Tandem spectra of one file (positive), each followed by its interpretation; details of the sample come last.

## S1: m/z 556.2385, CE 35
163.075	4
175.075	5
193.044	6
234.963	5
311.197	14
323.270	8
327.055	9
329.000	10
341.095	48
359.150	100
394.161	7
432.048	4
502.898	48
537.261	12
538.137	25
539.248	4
Ion formula probably C26H38NO12+. (p = 0.78). Retention time: 2430 s.
Peak assignments: 359.150 C20H23O6+; 327.055 C10H15O12+; 175.075 C11H11O2+; 163.075 C10H11O2+

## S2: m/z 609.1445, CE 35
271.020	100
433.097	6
Ion formula probably C27H29O16+. A better scan would help confirm this. Some main peaks are unassigned, so the spectrum may be mixed. Retention time: 2555 s.

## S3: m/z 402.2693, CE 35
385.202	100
Composition C17H40NO9+; not identified further. A better scan would help confirm this. Some main peaks are unassigned, so the spectrum may be mixed. Retention time: 2556 s.

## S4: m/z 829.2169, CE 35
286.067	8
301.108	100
Ion formula probably C39H41O20+. A better scan would help confirm this. (p = 0.69). Retention time: 2566 s.
Structure candidates for C39H40O20 [M+H]+, most likely first: COc1cc(-c2cc(=O)c3c(O)cc(OC4OC(CO)C(O)C(O)C4OC4OC(COC(C)=O)C(O)C(O)C4OC(=O)C=Cc4ccc(O)c(O)c4)cc3o2)ccc1O: 0.17; none of these: 0.83
Peak assignments: 301.108 C17H17O5+

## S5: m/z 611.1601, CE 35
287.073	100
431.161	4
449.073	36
Composition C27H31O16+; not identified further. A better scan would help confirm this. Retention time: 2515 s.

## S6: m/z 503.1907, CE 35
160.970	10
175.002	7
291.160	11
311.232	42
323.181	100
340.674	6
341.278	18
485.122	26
Not annotated. The spectrum may be mixed. Retention time: 2648 s.

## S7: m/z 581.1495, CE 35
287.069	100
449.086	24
Tentatively Cyanidine-3-O-sambubioside, OCC1OC(Oc2cc3c(O)cc(O)cc3[o+]c2-c2ccc(O)c(O)c2)C(OC2OCC(O)C(O)C2O)C(O)C1O or a related isomer (C26H29O15, [M]+). A better scan would help confirm this. (p = 0.66). Retention time: 2659 s.
Structure candidates, most likely first: Cyanidine-3-O-sambubioside, OCC1OC(Oc2cc3c(O)cc(O)cc3[o+]c2-c2ccc(O)c(O)c2)C(OC2OCC(O)C(O)C2O)C(O)C1O as [M]+: 0.22; O=c1c(OC2OC(CO)C(O)C(OC3OCC(O)C(O)C3O)C2O)c(-c2ccc(O)cc2)oc2cc(O)cc(O)c12 as [M+H]+: 0.04; none of these: 0.74
Peak assignments: 449.086 C24H17O9+; 287.069 C19H11O3+

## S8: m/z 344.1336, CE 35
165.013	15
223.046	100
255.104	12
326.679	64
Composition C15H22NO8+; not identified further. A better scan would help confirm this. Retention time: 2559 s.

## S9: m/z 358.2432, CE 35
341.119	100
Ion formula probably C15H36NO8+. This ion alone may not settle the call. Some main peaks are unassigned, so the spectrum may be mixed. Retention time: 2502 s.

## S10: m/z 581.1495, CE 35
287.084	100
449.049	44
Ion formula probably C26H29O15+. A better scan would help confirm this. Retention time: 2593 s.

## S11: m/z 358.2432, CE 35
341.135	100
Ion formula probably C15H36NO8+. This ion alone may not settle the call. Some main peaks are unassigned, so the spectrum may be mixed. Retention time: 2500 s.

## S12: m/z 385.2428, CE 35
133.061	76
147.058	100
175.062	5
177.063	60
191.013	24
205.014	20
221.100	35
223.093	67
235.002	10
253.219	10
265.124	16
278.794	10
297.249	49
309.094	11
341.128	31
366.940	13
Composition C17H37O9+; not identified further. This ion alone may not settle the call. Some main peaks are unassigned, so the spectrum may be mixed. Retention time: 2560 s.

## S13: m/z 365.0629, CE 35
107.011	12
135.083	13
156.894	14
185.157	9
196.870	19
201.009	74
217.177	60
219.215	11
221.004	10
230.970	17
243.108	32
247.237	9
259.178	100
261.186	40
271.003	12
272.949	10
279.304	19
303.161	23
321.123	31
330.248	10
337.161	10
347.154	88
Ion formula probably C15H18KO8+. This ion alone may not settle the call. Some main peaks are unassigned, so the spectrum may be mixed. Retention time: 2548 s.

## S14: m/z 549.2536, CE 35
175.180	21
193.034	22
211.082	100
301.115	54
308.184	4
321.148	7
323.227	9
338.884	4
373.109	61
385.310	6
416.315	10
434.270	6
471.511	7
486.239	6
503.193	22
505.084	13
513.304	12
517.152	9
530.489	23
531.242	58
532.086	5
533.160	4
Composition C25H41O13+; not identified further. A better scan would help confirm this. Retention time: 2579 s.

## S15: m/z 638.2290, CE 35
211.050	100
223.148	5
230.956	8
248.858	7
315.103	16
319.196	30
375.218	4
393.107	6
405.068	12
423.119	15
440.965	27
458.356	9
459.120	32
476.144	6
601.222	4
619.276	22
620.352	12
Ion formula probably C26H40NO17+. A better scan would help confirm this. Some main peaks are unassigned, so the spectrum may be mixed. Retention time: 2643 s.

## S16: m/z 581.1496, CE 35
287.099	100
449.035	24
Composition C26H29O15+; not identified further. A better scan would help confirm this. Retention time: 2657 s.

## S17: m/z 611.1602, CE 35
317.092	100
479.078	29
Ion formula probably C27H31O16+. A better scan would help confirm this. Some main peaks are unassigned, so the spectrum may be mixed. Retention time: 2597 s.

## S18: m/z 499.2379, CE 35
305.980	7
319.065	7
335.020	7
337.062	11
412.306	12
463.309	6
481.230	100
Formula candidates: C22H35N4O9+ (score 0.24, explains 41%). Retention time: 2427 s.

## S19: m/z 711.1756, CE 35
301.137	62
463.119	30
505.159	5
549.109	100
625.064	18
Formula candidates: C25H36N4O18P+ (score 0.10, explains 90%). Retention time: 2540 s.

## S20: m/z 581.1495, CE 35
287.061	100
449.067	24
Tentatively Cyanidine-3-O-sambubioside, OCC1OC(Oc2cc3c(O)cc(O)cc3[o+]c2-c2ccc(O)c(O)c2)C(OC2OCC(O)C(O)C2O)C(O)C1O or a related isomer (C26H29O15, [M]+). A better scan would help confirm this. (p = 0.66). Retention time: 2656 s.
Structure candidates, most likely first: Cyanidine-3-O-sambubioside, OCC1OC(Oc2cc3c(O)cc(O)cc3[o+]c2-c2ccc(O)c(O)c2)C(OC2OCC(O)C(O)C2O)C(O)C1O as [M]+: 0.22; O=c1c(OC2OC(CO)C(O)C(OC3OCC(O)C(O)C3O)C2O)c(-c2ccc(O)cc2)oc2cc(O)cc(O)c12 as [M+H]+: 0.04; none of these: 0.74
Peak assignments: 287.061 C8H15O11+

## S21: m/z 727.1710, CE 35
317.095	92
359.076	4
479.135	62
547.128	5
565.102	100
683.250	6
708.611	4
Ion formula probably C31H35O20+. A better scan would help confirm this. (p = 0.84). Retention time: 2405 s.
Peak assignments: 565.102 C21H25O18+; 547.128 C22H27O16+; 479.135 C26H23O9+; 359.076 C18H15O8+; 317.095 C24H13O+

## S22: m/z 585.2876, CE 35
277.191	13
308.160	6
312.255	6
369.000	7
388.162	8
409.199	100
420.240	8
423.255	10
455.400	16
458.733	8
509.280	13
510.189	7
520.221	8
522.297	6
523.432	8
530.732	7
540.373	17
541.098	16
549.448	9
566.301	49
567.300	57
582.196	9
Ion formula probably C24H50KO13+. This ion alone may not settle the call. Some main peaks are unassigned, so the spectrum may be mixed. Retention time: 2531 s.

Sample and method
Listed for the study as a whole: Petroselinum crispum, blank sample
Mass spectrometer: LTQ-FT (Thermo Fisher Scientific)
Sample metadata: tissue: shoot; cultivar: Paramount; treatment: greenhouse grown; organism: Petroselinum crispum
Data set: LC-MS analysis of parsley
